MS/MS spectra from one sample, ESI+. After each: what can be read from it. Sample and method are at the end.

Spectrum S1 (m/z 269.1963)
x=250.9557; RelativeIntensity=73,
x=206.8446; RelativeIntensity=70,
x=188.9095; RelativeIntensity=66,
x=185.1177; RelativeIntensity=73,
x=185.0961; RelativeIntensity=72,
x=161.7948; RelativeIntensity=65,
x=112.0865; RelativeIntensity=335; label=C5H10N3+,
x=70.0648; RelativeIntensity=999; label=C4H8N+
Call: Tentative composition C13H25N4O2+. This scan alone may not settle the call. It comes off at 242 s. Collision energy 35.

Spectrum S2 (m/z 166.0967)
x=166.0971; RelativeIntensity=644; label=precursor,
x=124.0864; RelativeIntensity=999; label=C6H10N3+ loss of C2H2O,
x=121.0760; RelativeIntensity=358; label=C7H9N2+ loss of CH3NO,
x=120.0804; RelativeIntensity=545
Call: C8H12N3O+; most likely C8H11N3O as [M+H]+. No structure assigned. The spectrum may be mixed. It comes off at 242 s. Collision energy 35.

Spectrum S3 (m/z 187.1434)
x=187.1433; RelativeIntensity=999; label=precursor,
x=181.1638; RelativeIntensity=54,
x=119.9745; RelativeIntensity=166,
x=118.9668; RelativeIntensity=155,
x=101.0593; RelativeIntensity=65; label=C5H9O2+ loss of C4H10N2,
x=100.0752; RelativeIntensity=102; label=C5H10NO+ loss of C4H9NO,
x=88.0211; RelativeIntensity=276,
x=87.0436; RelativeIntensity=192; label=C4H7O2+,
x=86.0596; RelativeIntensity=159; label=C4H8NO+,
x=84.0802; RelativeIntensity=62; label=C5H10N+,
x=83.0850; RelativeIntensity=53; label=C6H11+,
x=55.0540; RelativeIntensity=102; label=C4H7+
Call: Tentative composition C9H19N2O2+. This scan alone may not settle the call. It comes off at 242 s. Collision energy 35.

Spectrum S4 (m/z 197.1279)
x=197.1278; RelativeIntensity=999; label=precursor,
x=192.8487; RelativeIntensity=78,
x=179.1172; RelativeIntensity=248; label=C10H15N2O+ loss of H2O,
x=176.0417; RelativeIntensity=73,
x=97.0784; RelativeIntensity=76,
x=97.0755; RelativeIntensity=454; label=C5H9N2+,
x=72.8966; RelativeIntensity=72,
x=55.0540; RelativeIntensity=165; label=C4H7+
Call: C10H17N2O2+; most likely C10H16N2O2 as [M+H]+. No structure assigned. It comes off at 238 s. Collision energy 35.

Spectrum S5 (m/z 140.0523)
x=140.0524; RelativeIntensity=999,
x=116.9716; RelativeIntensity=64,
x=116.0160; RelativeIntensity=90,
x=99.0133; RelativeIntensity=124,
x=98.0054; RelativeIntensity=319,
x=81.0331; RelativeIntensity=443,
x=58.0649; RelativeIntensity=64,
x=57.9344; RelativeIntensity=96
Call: Tentative composition C7H10NS+. It comes off at 240 s. Collision energy 35.

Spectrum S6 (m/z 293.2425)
x=293.2427; RelativeIntensity=78; label=precursor,
x=272.1396; RelativeIntensity=67,
x=218.0687; RelativeIntensity=64,
x=174.0826; RelativeIntensity=71,
x=160.1326; RelativeIntensity=999; label=C8H18NO2+ (*CCN(CC(C)O)CC(C)O),
x=107.8495; RelativeIntensity=62,
x=102.0909; RelativeIntensity=100; label=C5H12NO+,
x=84.0806; RelativeIntensity=79; label=C5H10N+,
x=78.9535; RelativeIntensity=61
Call: [M+H]+ of C14H32N2O4, probably Edetol, CC(O)CN(CCN(CC(C)O)CC(C)O)CC(C)O. It comes off at 241 s. Collision energy 35.
Chance of each structure for C14H32N2O4 [M+H]+: Edetol, CC(O)CN(CCN(CC(C)O)CC(C)O)CC(C)O 84%; not listed 16%

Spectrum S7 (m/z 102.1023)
x=102.1021; RelativeIntensity=999; label=precursor,
x=85.0756; RelativeIntensity=251; label=C4H9N2+ loss of NH3,
x=74.0961; RelativeIntensity=14,
x=60.0804; RelativeIntensity=365; label=C3H10N+ loss of CH2N2,
x=60.0553; RelativeIntensity=223,
x=58.0648; RelativeIntensity=24; label=C3H8N+ loss of CH4N2
Call: [M+H]+ of C4H11N3; best candidate, uncertain: 2-propylguanidine, CCCN=C(N)N. Likely class: Organonitrogen compounds. It comes off at 239 s. Collision energy 35.
Chance of each structure for C4H11N3 [M+H]+: 2-propylguanidine, CCCN=C(N)N 53%; not listed 47%

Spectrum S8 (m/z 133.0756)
x=125.0708; RelativeIntensity=248,
x=120.8525; RelativeIntensity=243,
x=109.0729; RelativeIntensity=262,
x=107.0600; RelativeIntensity=999; label=C6H7N2+ loss of C2H2,
x=80.0491; RelativeIntensity=960; label=C5H6N+ loss of C3H3N,
x=76.0345; RelativeIntensity=237,
x=60.0381; RelativeIntensity=256
Call: Tentative composition C8H9N2+. It comes off at 243 s. Collision energy 35.
Chance of each structure: 2-[1-(azet-2-yl)ethyl]azete, CC(C1=NC=C1)C1=NC=C1 as [M+H]+ 26%; 2-Acetyl-3-ethylpyrazine, CCc1nccnc1C(C)=O as [M+H-H2O]+ 10%; 2,4-bis(ethenyl)pyrimidine, C=Cc1ccnc(C=C)n1 as [M+H]+ 7%; 4-Methylpyrrolo[1,2-a]pyrazine, Cc1cncc2cccn12 as [M+H]+ 5%; not listed 52%

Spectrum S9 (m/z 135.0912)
x=135.0911; RelativeIntensity=999; label=precursor,
x=118.0645; RelativeIntensity=52; label=C8H8N+ loss of NH3,
x=107.0599; RelativeIntensity=236; label=C6H7N2+ loss of C2H4,
x=80.0491; RelativeIntensity=91; label=C5H6N+ loss of C3H5N
Call: C8H11N2+; most likely C8H10N2 as [M+H]+. No structure assigned. It comes off at 237 s. Collision energy 35.

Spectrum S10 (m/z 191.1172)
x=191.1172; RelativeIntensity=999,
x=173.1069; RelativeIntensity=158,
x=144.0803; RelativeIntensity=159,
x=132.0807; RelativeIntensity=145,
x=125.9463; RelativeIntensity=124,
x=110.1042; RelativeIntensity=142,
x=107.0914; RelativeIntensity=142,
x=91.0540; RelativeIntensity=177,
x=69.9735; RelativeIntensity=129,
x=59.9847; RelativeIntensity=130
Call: Tentative composition C11H15N2O+. It comes off at 240 s. Collision energy 35.

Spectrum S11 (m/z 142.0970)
x=125.1692; RelativeIntensity=386,
x=99.9349; RelativeIntensity=415,
x=84.0804; RelativeIntensity=588; label=C5H10N+ loss of CH2N2O,
x=72.0804; RelativeIntensity=999; label=C4H10N+ loss of C2H2N2O
Call: C6H12N3O+; most likely C6H11N3O as [M+H]+. No structure assigned. The spectrum may be mixed. It comes off at 239 s. Collision energy 35.
Chance of each structure for C6H11N3O [M+H]+: 5-propan-2-yl-2,5-dihydro-1H-1,2,4-triazin-6-one, CC(C)C1N=CNNC1=O 8%; 1-oxa-2,8,10-triazaspiro[4.5]dec-2-ene, C1=NOC2(C1)CCNCN2 4%; not listed 88%

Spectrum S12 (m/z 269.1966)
x=269.1966; RelativeIntensity=47; label=precursor,
x=112.0863; RelativeIntensity=264; label=C5H10N3+,
x=70.0647; RelativeIntensity=999; label=C4H8N+
Call: Tentative composition C13H25N4O2+. This scan alone may not settle the call. It comes off at 239 s. Collision energy 35.

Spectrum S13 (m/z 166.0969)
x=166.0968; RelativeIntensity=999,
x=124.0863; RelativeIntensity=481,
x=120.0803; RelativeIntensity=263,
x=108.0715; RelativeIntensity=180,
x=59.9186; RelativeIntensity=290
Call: C8H12N3O+; most likely C8H11N3O as [M+H]+. No structure assigned. It comes off at 239 s. Collision energy 35.

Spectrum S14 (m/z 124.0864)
x=124.0863; RelativeIntensity=999; label=precursor,
x=112.0385; RelativeIntensity=77,
x=97.0754; RelativeIntensity=68; label=C5H9N2+ loss of HCN,
x=96.0435; RelativeIntensity=48,
x=88.0717; RelativeIntensity=46,
x=86.8932; RelativeIntensity=46,
x=83.0598; RelativeIntensity=97; label=C4H7N2+ loss of C2H3N,
x=78.8898; RelativeIntensity=52,
x=69.0443; RelativeIntensity=178; label=C3H5N2+ loss of C3H5N,
x=68.0490; RelativeIntensity=454; label=C4H6N+ loss of C2H4N2,
x=57.0444; RelativeIntensity=161; label=C2H5N2+ loss of C4H5N,
x=56.0492; RelativeIntensity=73; label=C3H6N+ loss of C3H4N2
Call: C6H10N3+; most likely C6H9N3 as [M+H]+. No structure assigned. It comes off at 243 s. Collision energy 35.

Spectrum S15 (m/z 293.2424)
x=192.2126; RelativeIntensity=107,
x=160.1326; RelativeIntensity=999; label=C8H18NO2+,
x=155.1266; RelativeIntensity=102,
x=145.8377; RelativeIntensity=118,
x=101.0593; RelativeIntensity=216; label=C5H9O2+,
x=60.0829; RelativeIntensity=116
Call: [M+H]+ of C14H32N2O4; best candidate, uncertain: Edetol, CC(O)CN(CCN(CC(C)O)CC(C)O)CC(C)O. Likely class: Organonitrogen compounds. It comes off at 239 s. Collision energy 35.
Chance of each structure for C14H32N2O4 [M+H]+: Edetol, CC(O)CN(CCN(CC(C)O)CC(C)O)CC(C)O 69%; OCCCN(CCCO)CCN(CCCO)CCCO 13%; not listed 18%

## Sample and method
Sample origin: Homo sapiens
Instrument: Obitrap ID-X Tribrid
Method: HILIC, positive ESI, metabolomics
Decomposition stage: Skeletonised
Clinical group: deceased body donor
Material: tibial bone
Time: 219 days post-mortem
Dataset: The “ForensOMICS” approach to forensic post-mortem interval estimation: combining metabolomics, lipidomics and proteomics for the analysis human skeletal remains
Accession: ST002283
